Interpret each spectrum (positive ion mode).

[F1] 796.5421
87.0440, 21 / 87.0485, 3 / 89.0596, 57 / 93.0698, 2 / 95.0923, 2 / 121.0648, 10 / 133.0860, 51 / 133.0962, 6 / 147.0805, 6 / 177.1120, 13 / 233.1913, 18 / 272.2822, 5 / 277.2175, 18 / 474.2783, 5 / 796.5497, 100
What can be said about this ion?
Low-mass fragments fit 121.0648 C8H9O+, 89.0596 C4H9O2+, 87.0440 C4H7O2+. Often a marker: 89.0596 (polyethylene glycol unit); isomers are possible. Formula: undetermined. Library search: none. RT = 611 s

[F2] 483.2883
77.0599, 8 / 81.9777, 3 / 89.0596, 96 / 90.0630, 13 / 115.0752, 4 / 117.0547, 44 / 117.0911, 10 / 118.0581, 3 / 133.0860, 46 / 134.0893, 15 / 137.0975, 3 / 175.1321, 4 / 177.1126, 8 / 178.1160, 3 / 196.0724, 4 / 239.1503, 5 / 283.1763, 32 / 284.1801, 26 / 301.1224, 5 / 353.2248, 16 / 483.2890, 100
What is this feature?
Low-mass fragments fit 117.0911 C6H13O2+, 117.0547 C5H9O3+, 89.0596 C4H9O2+, 77.0599 C3H9O2+. Often a marker: 89.0596 (polyethylene glycol unit); isomers are possible. Formula: undetermined. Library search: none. RT = 614 s

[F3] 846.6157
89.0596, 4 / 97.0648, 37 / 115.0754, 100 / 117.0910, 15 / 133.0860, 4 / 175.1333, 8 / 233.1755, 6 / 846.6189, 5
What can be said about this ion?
Best ion formula, uncertain: C42H88NO15+. RT = 615 s.
Assigned peaks: 89.0596 C4H9O2+ | 97.0648 C6H9O+ | 115.0754 C6H11O2+ | 117.0910 C6H13O2+ | 175.1333 C9H19O3+ | 233.1755 C12H25O4+ | 846.6189 precursor
Candidates for C42H84O15 [M+NH4]+, with the chance of each: CC(O)COC(C)COC(C)COC(C)COC(C)COC(C)COC(C)COC(C)COC(C)COC(C)COC(C)COC(C)COC(C)COCC1CO1 (in silico) 15% | something else 85%

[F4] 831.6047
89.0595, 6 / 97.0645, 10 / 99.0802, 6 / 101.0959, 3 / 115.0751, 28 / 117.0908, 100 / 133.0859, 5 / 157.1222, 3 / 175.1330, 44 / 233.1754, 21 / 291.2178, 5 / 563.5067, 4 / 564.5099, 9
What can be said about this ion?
Likely CC(O)COC(C)COC(C)COC(C)COC(C)COC(C)COC(C)COC(C)COC(C)COC(C)COC(C)COC(C)COC(C)COC(C)CO (C42H86O15, [M+H]+). Class: Organooxygen compounds. RT = 605 s.
Assigned peaks: 89.0595 C4H9O2+ (piece *COC(C)CO) | 97.0645 C6H9O+ | 99.0802 C6H11O+ | 115.0751 C6H11O2+ | 117.0908 C6H13O2+ | 175.1330 C9H19O3+ | 233.1754 C12H25O4+ | 291.2178 C15H31O5+
Candidates for C42H86O15 [M+H]+, with the chance of each: CC(O)COC(C)COC(C)COC(C)COC(C)COC(C)COC(C)COC(C)COC(C)COC(C)COC(C)COC(C)COC(C)COC(C)CO 74% | OCCCOCCCOCCCOCCCOCCCOCCCOCCCOCCCOCCCOCCCOCCCOCCCOCCCOCCCO 3% | something else 23%

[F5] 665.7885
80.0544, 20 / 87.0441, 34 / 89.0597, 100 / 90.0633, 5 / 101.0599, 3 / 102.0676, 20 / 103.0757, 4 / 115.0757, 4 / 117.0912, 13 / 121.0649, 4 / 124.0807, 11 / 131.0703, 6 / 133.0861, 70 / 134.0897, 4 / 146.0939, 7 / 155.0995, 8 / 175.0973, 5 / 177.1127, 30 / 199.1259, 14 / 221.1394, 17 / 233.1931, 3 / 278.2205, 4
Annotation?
Low-mass fragments fit 131.0703 C6H11O3+, 117.0912 C6H13O2+, 89.0597 C4H9O2+, 87.0441 C4H7O2+. Often a marker: 89.0597 (polyethylene glycol unit); isomers are possible. Formula: undetermined. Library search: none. RT = 613 s

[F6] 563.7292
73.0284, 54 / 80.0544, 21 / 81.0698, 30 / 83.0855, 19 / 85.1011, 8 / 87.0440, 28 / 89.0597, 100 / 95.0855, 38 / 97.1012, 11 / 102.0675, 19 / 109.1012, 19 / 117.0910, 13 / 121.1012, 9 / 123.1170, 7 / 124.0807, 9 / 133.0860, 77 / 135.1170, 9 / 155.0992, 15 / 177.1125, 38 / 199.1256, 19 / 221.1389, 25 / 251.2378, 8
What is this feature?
Low-mass fragments fit 135.1170 C10H15+, 123.1170 C9H15+, 121.1012 C9H13+, 117.0910 C6H13O2+, 109.1012 C8H13+, 97.1012 C7H13+, 95.0855 C7H11+, 89.0597 C4H9O2+, 87.0440 C4H7O2+, 85.1011 C6H13+, 83.0855 C6H11+, 81.0698 C6H9+, 73.0284 C3H5O2+. Often a marker: 89.0597 (polyethylene glycol unit); isomers are possible. Formula: undetermined. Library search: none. RT = 606 s

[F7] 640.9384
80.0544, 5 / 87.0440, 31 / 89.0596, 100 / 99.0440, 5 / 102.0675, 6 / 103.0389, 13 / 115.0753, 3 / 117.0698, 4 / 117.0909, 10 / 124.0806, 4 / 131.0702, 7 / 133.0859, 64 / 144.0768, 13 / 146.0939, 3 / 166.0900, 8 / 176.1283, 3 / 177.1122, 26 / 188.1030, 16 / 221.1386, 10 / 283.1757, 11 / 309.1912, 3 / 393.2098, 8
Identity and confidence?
Low-mass fragments fit 144.0768 C5H10N3O2+, 131.0702 C6H11O3+, 117.0909 C6H13O2+, 103.0389 C4H7O3+, 99.0440 C5H7O2+, 89.0596 C4H9O2+, 87.0440 C4H7O2+. Often a marker: 89.0596 (polyethylene glycol unit); isomers are possible. Formula: undetermined. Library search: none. RT = 615 s

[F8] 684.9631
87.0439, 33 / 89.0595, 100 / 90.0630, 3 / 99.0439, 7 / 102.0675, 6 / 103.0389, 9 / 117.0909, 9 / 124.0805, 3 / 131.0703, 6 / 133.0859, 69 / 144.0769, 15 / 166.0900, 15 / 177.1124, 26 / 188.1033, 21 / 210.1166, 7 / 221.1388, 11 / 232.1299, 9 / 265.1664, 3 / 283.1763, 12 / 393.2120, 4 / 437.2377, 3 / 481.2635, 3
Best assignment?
Low-mass fragments fit 144.0769 C5H10N3O2+, 131.0703 C6H11O3+, 117.0909 C6H13O2+, 103.0389 C4H7O3+, 99.0439 C5H7O2+, 89.0595 C4H9O2+, 87.0439 C4H7O2+. Often a marker: 89.0595 (polyethylene glycol unit); isomers are possible. Formula: undetermined. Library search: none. RT = 612 s

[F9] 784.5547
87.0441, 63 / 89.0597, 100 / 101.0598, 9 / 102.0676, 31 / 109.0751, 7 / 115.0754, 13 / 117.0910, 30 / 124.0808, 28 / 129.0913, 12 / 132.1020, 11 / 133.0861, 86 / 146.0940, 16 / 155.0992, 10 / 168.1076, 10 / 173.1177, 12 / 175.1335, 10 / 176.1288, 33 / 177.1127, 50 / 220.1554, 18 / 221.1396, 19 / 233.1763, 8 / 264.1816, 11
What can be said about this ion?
Low-mass fragments fit 173.1177 C9H17O3+, 132.1020 C6H14NO2+, 129.0913 C7H13O2+, 117.0910 C6H13O2+, 115.0754 C6H11O2+, 101.0598 C5H9O2+, 89.0597 C4H9O2+, 87.0441 C4H7O2+. Often a marker: 89.0597 (polyethylene glycol unit); isomers are possible. Formula: undetermined. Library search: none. RT = 613 s

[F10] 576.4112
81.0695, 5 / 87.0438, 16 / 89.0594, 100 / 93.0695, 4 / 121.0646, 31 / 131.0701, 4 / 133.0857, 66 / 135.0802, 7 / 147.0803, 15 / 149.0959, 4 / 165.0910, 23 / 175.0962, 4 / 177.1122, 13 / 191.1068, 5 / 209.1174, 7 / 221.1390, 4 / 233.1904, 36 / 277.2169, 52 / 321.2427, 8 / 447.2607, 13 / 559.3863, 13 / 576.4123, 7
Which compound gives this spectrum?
Tentatively Anapoe-X-114, CC(C)(C)CC(C)(C)c1ccc(OCCOCCOCCOCCOCCOCCOCCOCCO)cc1 (C30H54O9, [M+NH4]+). RT = 615 s.
Assigned peaks: 81.0695 C6H9+ | 87.0438 C4H7O2+ | 89.0594 C4H9O2+ | 121.0646 C8H9O+ | 131.0701 C6H11O3+ | 135.0802 C9H11O+ | 147.0803 C10H11O+ | 165.0910 C10H13O2+ | 177.1122 C8H17O4+ | 191.1068 C12H15O2+ | 209.1174 C12H17O3+ | 233.1904 C16H25O+ | 277.2169 C18H29O2+ | 447.2607 C22H39O9+ loss of C8H19N | 559.3863 C30H55O9+ loss of NH3 | 576.4123 precursor
Candidates for C30H54O9 [M+NH4]+, with the chance of each: Anapoe-X-114, CC(C)(C)CC(C)(C)c1ccc(OCCOCCOCCOCCOCCOCCOCCOCCO)cc1 53% | CCCCCCCCc1ccc(OCCOCCOCCOCCOCCOCCOCCOCCO)cc1 11% | something else 36%

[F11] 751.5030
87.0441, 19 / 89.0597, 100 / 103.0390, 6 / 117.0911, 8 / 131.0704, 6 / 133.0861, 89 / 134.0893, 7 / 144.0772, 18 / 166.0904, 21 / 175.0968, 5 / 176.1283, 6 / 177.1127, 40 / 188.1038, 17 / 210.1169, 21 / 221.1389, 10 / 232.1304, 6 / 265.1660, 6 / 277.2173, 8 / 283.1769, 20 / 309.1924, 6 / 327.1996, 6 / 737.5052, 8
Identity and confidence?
Low-mass fragments fit 144.0772 C5H10N3O2+, 131.0704 C6H11O3+, 117.0911 C6H13O2+, 103.0390 C4H7O3+, 89.0597 C4H9O2+, 87.0441 C4H7O2+. Often a marker: 89.0597 (polyethylene glycol unit); isomers are possible. Formula: undetermined. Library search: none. RT = 610 s

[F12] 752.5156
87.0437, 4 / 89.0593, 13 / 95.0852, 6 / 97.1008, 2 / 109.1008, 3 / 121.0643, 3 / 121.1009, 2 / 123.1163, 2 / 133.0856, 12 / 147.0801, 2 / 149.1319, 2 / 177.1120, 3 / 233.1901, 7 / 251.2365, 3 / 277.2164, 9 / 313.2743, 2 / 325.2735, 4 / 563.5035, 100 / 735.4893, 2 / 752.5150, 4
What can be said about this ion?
C38H74NO13+; most likely C38H70O13 as [M+NH4]+. No structure assigned. This scan alone may not settle the call. RT = 612 s.
Assigned peaks: 89.0593 C4H9O2+ | 95.0852 C7H11+ | 233.1901 C16H25O+ | 277.2164 C18H29O2+ | 325.2735 C20H37O3+ | 563.5035 C36H67O4+ loss of C2H7NO9 | 752.5150 precursor
Candidates for C38H70O13 [M+NH4]+, with the chance of each: CC(C)(C)CC(C)(C)c1ccc(OCCOCCOCCOCCOCCOCCOCCOCCOCCOCCOCCOCCO)cc1 41% | CCCCCCCCc1ccc(OCCOCCOCCOCCOCCOCCOCCOCCOCCOCCOCCOCCO)cc1 6% | something else 53%

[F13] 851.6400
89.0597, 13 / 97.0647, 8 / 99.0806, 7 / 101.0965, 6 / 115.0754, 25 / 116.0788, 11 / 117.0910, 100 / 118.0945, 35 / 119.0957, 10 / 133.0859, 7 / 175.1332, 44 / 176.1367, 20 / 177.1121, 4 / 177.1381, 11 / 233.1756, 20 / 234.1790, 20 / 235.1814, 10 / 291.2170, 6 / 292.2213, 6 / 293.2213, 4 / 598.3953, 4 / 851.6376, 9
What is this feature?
Low-mass fragments fit 117.0910 C6H13O2+, 115.0754 C6H11O2+, 101.0965 C6H13O+, 99.0806 C6H11O+, 97.0647 C6H9O+, 89.0597 C4H9O2+. Formula: undetermined. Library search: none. RT = 607 s

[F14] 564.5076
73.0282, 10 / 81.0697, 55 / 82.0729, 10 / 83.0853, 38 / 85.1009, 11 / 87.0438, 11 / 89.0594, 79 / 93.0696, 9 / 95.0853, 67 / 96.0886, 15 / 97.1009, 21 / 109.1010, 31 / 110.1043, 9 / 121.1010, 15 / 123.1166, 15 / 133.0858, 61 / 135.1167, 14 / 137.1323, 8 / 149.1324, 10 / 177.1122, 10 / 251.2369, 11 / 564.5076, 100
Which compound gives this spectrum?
Low-mass fragments fit 149.1324 C11H17+, 137.1323 C10H17+, 135.1167 C10H15+, 123.1166 C9H15+, 121.1010 C9H13+, 109.1010 C8H13+, 97.1009 C7H13+, 95.0853 C7H11+, 93.0696 C7H9+, 89.0594 C4H9O2+, 87.0438 C4H7O2+, 85.1009 C6H13+, 83.0853 C6H11+, 81.0697 C6H9+, 73.0282 C3H5O2+. Often a marker: 89.0594 (polyethylene glycol unit); isomers are possible. Formula: undetermined. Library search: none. RT = 616 s

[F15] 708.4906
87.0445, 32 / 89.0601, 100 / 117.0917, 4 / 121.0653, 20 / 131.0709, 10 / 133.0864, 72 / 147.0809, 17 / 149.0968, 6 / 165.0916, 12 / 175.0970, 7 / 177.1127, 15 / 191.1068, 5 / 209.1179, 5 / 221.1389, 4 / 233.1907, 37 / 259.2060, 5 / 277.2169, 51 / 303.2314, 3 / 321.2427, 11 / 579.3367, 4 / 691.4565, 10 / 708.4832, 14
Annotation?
Tentatively Octoxynol-11, CC(C)(C)CC(C)(C)c1ccc(OCCOCCOCCOCCOCCOCCOCCOCCOCCOCCOCCO)cc1 (C36H66O12, [M+NH4]+). RT = 612 s.
Assigned peaks: 87.0445 C4H7O2+ | 89.0601 C4H9O2+ | 121.0653 C8H9O+ | 131.0709 C6H11O3+ | 147.0809 C10H11O+ | 149.0968 C10H13O+ | 165.0916 C10H13O2+ | 175.0970 C8H15O4+ | 177.1127 C8H17O4+ | 191.1068 C12H15O2+ | 209.1179 C12H17O3+ | 221.1389 C10H21O5+ | 233.1907 C16H25O+ | 259.2060 C18H27O+ | 277.2169 C18H29O2+ | 321.2427 C20H33O3+ | 579.3367 C28H51O12+ loss of C8H19N | 708.4832 precursor
Candidates for C36H66O12 [M+NH4]+, with the chance of each: Octoxynol-11, CC(C)(C)CC(C)(C)c1ccc(OCCOCCOCCOCCOCCOCCOCCOCCOCCOCCOCCO)cc1 58% | CCCCCCCCc1ccc(OCCOCCOCCOCCOCCOCCOCCOCCOCCOCCOCCO)cc1 8% | something else 34%

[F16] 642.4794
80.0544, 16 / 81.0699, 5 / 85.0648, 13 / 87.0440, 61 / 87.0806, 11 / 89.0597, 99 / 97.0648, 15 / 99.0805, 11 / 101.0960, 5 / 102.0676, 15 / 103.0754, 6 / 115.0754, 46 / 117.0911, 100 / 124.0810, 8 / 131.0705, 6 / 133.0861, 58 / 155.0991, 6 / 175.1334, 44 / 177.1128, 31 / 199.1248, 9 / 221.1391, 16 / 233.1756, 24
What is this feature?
C32H68NO11+; most likely C32H64O11 as [M+NH4]+. No structure assigned. RT = 616 s.
Assigned peaks: 81.0699 C6H9+ | 85.0648 C5H9O+ | 87.0440 C4H7O2+ | 87.0806 C5H11O+ | 89.0597 C4H9O2+ | 97.0648 C6H9O+ | 99.0805 C6H11O+ | 101.0960 C6H13O+ | 103.0754 C5H11O2+ | 115.0754 C6H11O2+ | 117.0911 C6H13O2+ | 131.0705 C6H11O3+ | 175.1334 C9H19O3+ | 177.1128 C8H17O4+ | 221.1391 C10H21O5+ | 233.1756 C12H25O4+

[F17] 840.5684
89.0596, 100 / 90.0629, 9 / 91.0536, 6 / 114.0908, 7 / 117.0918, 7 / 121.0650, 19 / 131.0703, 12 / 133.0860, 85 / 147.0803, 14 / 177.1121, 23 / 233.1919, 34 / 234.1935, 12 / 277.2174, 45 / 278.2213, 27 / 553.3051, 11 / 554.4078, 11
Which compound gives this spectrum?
Likely Triton X-100.14, CC(C)(C)CC(C)(C)c1ccc(OCCOCCOCCOCCOCCOCCOCCOCCOCCOCCOCCOCCOCCOCCO)cc1 (C42H78O15, [M+NH4]+). Class: Benzene and substituted derivatives. RT = 610 s.
Assigned peaks: 89.0596 C4H9O2+ (piece *CCOCCO) | 91.0536 C7H7+ | 117.0918 C6H13O2+ | 121.0650 C8H9O+ | 131.0703 C6H11O3+ | 147.0803 C10H11O+ | 177.1121 C8H17O4+ (piece *CCOCCOCCOCCO) | 277.2174 C18H29O2+ (piece *CCOCCOc1ccc(C(C)(C)CC(C)(C)C)cc1)
Candidates for C42H78O15 [M+NH4]+, with the chance of each: Triton X-100.14, CC(C)(C)CC(C)(C)c1ccc(OCCOCCOCCOCCOCCOCCOCCOCCOCCOCCOCCOCCOCCOCCO)cc1 72% | CCCCCCCCc1ccc(OCCOCCOCCOCCOCCOCCOCCOCCOCCOCCOCCOCCOCCOCCO)cc1 3% | something else 25%

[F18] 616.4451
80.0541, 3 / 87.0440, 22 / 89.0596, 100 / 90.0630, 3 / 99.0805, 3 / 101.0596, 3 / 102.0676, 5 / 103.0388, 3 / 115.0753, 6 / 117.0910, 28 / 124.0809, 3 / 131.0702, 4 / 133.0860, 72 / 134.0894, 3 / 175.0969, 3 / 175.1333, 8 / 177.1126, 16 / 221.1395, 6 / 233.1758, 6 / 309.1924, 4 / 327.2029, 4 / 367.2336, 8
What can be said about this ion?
Low-mass fragments fit 117.0910 C6H13O2+, 115.0753 C6H11O2+, 89.0596 C4H9O2+, 87.0440 C4H7O2+. Often a marker: 89.0596 (polyethylene glycol unit); isomers are possible. Formula: undetermined. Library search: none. RT = 617 s

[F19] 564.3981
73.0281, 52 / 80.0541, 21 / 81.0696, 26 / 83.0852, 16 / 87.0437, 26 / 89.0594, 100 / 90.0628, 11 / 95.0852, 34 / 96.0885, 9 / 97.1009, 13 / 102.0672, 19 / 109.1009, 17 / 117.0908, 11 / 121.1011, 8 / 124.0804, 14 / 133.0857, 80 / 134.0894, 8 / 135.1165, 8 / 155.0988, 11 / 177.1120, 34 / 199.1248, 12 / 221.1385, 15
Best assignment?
Low-mass fragments fit 135.1165 C10H15+, 121.1011 C9H13+, 117.0908 C6H13O2+, 109.1009 C8H13+, 97.1009 C7H13+, 95.0852 C7H11+, 89.0594 C4H9O2+, 87.0437 C4H7O2+, 83.0852 C6H11+, 81.0696 C6H9+, 73.0281 C3H5O2+. Often a marker: 89.0594 (polyethylene glycol unit); isomers are possible. Formula: undetermined. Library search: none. RT = 607 s

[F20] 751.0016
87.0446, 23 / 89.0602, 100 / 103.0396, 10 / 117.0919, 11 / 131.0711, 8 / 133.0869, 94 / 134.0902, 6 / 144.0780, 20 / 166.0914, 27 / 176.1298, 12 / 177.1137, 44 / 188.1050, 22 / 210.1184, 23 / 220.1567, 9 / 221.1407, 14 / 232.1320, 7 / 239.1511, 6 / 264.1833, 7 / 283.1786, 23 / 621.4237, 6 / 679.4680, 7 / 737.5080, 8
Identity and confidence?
Low-mass fragments fit 103.0396 C4H7O3+, 89.0602 C4H9O2+, 87.0446 C4H7O2+. Often a marker: 89.0602 (polyethylene glycol unit); isomers are possible. Formula: undetermined. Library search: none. RT = 610 s

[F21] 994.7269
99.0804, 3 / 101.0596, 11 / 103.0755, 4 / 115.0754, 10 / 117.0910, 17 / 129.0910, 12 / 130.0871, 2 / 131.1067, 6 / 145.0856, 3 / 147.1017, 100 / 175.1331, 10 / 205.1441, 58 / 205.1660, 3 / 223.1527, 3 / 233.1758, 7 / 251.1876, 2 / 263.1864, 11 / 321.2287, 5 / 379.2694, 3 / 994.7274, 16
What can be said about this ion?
Low-mass fragments fit 147.1017 C7H15O3+, 131.1067 C7H15O2+, 129.0910 C7H13O2+, 117.0910 C6H13O2+, 115.0754 C6H11O2+, 101.0596 C5H9O2+. Formula: undetermined. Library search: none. RT = 619 s

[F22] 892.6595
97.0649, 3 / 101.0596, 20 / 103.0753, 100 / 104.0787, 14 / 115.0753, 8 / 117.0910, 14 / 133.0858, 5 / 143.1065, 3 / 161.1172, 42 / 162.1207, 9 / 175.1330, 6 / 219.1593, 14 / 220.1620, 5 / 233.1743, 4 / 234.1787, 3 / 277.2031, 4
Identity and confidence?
C44H94NO16+; most likely C44H90O16 as [M+NH4]+. No structure assigned. Class: Organooxygen compounds. RT = 606 s.
Assigned peaks: 101.0596 C5H9O2+ | 103.0753 C5H11O2+ | 115.0753 C6H11O2+ | 117.0910 C6H13O2+ | 161.1172 C8H17O3+ | 175.1330 C9H19O3+ | 219.1593 C11H23O4+ | 233.1743 C12H25O4+
Candidates for C44H90O16 [M+NH4]+, with the chance of each: CC(O)COC(C)COC(C)COC(C)COC(C)COC(C)COC(C)COC(C)COC(C)COC(C)COC(C)COC(C)COC(C)COC(C)COCCO (in silico) 6% | CC(CO)OCC(C)OCC(C)OCC(C)OCC(C)OCC(C)OCC(C)OCC(C)OCC(C)OCC(C)OCC(C)OCC(C)OCC(C)OCC(C)OCCO (in silico) 5% | something else 89%

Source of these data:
Organism: Escherichia coli
Mass spectrometer: Orbitrap ID-X
Study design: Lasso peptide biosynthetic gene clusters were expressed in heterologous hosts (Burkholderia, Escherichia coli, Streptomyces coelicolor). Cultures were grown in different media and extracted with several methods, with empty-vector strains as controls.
Method: Orbitrap ID-X LC-MS/MS
Medium: M20
Extract: XAD resin
Study: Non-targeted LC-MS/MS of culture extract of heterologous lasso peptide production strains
